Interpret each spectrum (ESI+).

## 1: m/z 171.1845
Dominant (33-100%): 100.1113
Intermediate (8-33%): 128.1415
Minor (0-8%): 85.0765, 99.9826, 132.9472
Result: Ion C10H23N2+, likely [M+H]+ of C10H22N2; structure open. This scan alone may not settle the call. Confidence 0.83. It comes off at 10.0 min.
Peaks:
m/z 128.1415 C8H18N+ (loss of C2H5N)
m/z 100.1113 C6H14N+ (loss of C4H9N)

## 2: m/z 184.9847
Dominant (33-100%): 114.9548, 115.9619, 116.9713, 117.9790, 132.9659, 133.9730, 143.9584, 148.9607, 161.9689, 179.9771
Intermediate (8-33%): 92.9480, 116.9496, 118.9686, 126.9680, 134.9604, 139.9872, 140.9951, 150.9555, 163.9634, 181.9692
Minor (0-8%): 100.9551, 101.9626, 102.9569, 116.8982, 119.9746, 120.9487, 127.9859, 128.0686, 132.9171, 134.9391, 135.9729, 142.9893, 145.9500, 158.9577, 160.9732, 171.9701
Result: Likely inorganic or metal-containing ion. Confidence 0.80. It comes off at 10.0 min.

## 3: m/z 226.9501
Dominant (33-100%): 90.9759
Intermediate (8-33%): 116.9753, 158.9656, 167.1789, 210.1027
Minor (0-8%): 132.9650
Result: Probably not a sample metabolite as such: salt cluster ion, C3H3O6Na4+. Confidence 0.97. It comes off at 10.0 min.

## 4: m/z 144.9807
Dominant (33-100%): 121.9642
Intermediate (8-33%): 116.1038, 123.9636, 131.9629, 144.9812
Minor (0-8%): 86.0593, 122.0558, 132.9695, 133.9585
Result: Likely inorganic or metal-containing ion. Confidence 0.80. It comes off at 9.0 min.

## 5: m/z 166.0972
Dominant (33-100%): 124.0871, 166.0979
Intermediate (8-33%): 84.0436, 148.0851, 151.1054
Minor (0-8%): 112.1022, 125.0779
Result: Ion C8H12N3O+, likely [M+H]+ of C8H11N3O; structure open. Confidence 0.89. It comes off at 9.4 min.
Peaks:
m/z 166.0979 precursor
m/z 148.0851 C8H10N3+ (loss of H2O)
m/z 124.0871 C6H10N3+ (loss of C2H2O)
m/z 84.0436 C4H6NO+ (loss of C4H6N2)
Candidates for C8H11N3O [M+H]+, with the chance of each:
CC(=O)Nc1ccc(C)c(N)n1 (in silico), p=0.08
CC(=O)Nc1cc(C)cc(N)n1 (in silico), p=0.04
CC(=O)Nc1nc(N)ccc1C (in silico), p=0.03
none of these, p=0.85

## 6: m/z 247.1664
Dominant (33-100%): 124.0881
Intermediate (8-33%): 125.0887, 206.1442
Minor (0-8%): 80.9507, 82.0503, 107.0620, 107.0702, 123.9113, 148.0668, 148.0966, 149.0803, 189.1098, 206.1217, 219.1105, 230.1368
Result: Composition C12H19N6+; not identified further. This scan alone may not settle the call. Confidence 0.97. It comes off at 9.9 min.
Peaks:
m/z 149.0803 C7H9N4+ (loss of C5H10N2)
m/z 124.0881 C6H10N3+ (loss of C6H9N3)

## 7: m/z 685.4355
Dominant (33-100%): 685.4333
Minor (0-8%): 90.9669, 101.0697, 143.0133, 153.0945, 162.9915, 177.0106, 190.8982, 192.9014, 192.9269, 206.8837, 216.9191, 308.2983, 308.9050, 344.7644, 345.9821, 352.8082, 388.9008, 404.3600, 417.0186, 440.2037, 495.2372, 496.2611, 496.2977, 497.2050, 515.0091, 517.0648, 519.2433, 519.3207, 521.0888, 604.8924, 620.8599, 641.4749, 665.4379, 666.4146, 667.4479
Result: Tentative composition C42H63NaO4P+. This ion alone may not settle the call. It comes off at 9.9 min.

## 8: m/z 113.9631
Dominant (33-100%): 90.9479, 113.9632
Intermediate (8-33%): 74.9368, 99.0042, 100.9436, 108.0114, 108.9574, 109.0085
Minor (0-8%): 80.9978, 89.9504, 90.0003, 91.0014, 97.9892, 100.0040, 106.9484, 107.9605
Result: Likely inorganic or metal-containing ion. Confidence 0.80. It comes off at 10.0 min.

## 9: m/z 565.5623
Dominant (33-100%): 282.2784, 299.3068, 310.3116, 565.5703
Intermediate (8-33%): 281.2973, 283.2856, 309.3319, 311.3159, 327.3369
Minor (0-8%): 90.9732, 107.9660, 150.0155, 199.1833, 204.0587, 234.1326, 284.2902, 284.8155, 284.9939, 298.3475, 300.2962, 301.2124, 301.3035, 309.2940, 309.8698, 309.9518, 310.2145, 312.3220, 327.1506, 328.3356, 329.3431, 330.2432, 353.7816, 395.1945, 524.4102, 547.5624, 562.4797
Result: [M+H]+ of C36H72N2O2; probably N-[2-(hexadecanoylamino)ethyl]octadecanamide, CCCCCCCCCCCCCCCCCC(=O)NCCNC(=O)CCCCCCCCCCCCCCC or a near isomer. Confidence 0.72. It comes off at 9.6 min.
Peaks:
m/z 565.5703 precursor
m/z 327.3369 C20H43N2O+
m/z 310.3116 C20H40NO+
m/z 299.3068 C18H39N2O+
m/z 282.2784 C18H36NO+
m/z 281.2973 C18H37N2+
Candidates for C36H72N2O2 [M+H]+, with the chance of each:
N-[2-(hexadecanoylamino)ethyl]octadecanamide, CCCCCCCCCCCCCCCCCC(=O)NCCNC(=O)CCCCCCCCCCCCCCC, p=0.72
none of these, p=0.28

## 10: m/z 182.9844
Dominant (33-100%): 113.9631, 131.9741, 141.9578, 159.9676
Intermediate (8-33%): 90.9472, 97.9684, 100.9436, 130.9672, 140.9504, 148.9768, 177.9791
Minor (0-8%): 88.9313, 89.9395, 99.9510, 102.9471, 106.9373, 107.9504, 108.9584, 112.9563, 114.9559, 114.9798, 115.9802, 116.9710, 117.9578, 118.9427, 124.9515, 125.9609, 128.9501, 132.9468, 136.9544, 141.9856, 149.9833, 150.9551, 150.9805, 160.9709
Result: Likely inorganic or metal-containing ion. Confidence 0.80. It comes off at 10.1 min.

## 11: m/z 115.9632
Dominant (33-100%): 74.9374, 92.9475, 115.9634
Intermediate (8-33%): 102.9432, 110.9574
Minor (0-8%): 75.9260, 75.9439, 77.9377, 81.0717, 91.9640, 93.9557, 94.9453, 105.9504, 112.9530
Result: Likely inorganic or metal-containing ion. Confidence 0.80. It comes off at 10.0 min.

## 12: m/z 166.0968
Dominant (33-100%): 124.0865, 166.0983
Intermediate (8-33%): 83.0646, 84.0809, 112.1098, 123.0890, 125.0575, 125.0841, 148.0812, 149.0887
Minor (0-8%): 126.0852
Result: Ion C8H12N3O+, likely [M+H]+ of C8H11N3O; structure open. Confidence 0.83. It comes off at 8.8 min.
Peaks:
m/z 166.0983 precursor
m/z 124.0865 C6H10N3+ (loss of C2H2O)
m/z 84.0809 C5H10N+ (loss of C3H2N2O)
Candidates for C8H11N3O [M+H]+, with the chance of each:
CC(=O)Nc1cc(C)cc(N)n1 (in silico), p=0.04
CC(=O)Nc1ccc(C)c(N)n1 (in silico), p=0.03
CC(=O)Nc1nc(N)ccc1C (in silico), p=0.03
none of these, p=0.90

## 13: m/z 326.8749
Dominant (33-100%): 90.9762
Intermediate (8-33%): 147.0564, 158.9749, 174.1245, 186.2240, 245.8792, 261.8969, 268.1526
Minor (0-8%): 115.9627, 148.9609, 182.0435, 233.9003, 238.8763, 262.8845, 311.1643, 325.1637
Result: Probably not a sample metabolite as such: salt cluster ion, C2H6O6Cl2Na4K+. This scan alone may not settle the call. Confidence 0.92. It comes off at 9.9 min.

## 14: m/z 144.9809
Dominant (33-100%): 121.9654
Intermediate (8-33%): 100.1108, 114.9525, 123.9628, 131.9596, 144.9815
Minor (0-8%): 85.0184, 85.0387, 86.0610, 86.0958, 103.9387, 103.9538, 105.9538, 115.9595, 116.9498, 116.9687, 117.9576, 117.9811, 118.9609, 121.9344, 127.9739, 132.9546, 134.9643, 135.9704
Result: Likely inorganic or metal-containing ion. This scan alone may not settle the call. Confidence 0.78. It comes off at 10.0 min.

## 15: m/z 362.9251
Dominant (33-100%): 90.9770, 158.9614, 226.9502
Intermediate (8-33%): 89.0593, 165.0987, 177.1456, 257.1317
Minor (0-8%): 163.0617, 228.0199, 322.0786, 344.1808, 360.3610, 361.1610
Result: Likely inorganic or metal-containing ion. Confidence 0.80. It comes off at 10.0 min.

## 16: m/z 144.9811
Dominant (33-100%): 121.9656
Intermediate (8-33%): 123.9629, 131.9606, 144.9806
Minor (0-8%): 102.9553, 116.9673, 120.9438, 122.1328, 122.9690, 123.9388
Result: Likely inorganic or metal-containing ion. Confidence 0.80. It comes off at 9.5 min.

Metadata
Species named by the depositors: Escherichia coli
Instrument: maXis 4G
Study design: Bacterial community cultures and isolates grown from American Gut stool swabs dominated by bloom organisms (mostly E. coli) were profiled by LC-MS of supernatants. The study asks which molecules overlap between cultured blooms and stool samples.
Extract: solid-phase extraction, methanol eluate
Medium: tryptic soy broth
Material: culture supernatant
Project: AMG Bloom Attack
